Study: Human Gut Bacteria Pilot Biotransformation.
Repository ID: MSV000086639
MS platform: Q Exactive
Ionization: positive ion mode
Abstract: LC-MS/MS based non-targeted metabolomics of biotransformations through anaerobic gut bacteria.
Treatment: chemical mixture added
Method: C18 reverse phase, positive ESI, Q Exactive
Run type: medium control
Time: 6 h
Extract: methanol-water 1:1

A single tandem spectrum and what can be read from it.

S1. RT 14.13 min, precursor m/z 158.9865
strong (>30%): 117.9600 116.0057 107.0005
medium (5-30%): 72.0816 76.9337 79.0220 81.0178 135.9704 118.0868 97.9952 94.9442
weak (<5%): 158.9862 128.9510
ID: Reads as inorganic or metal-containing ion. This scan alone may not settle the call.
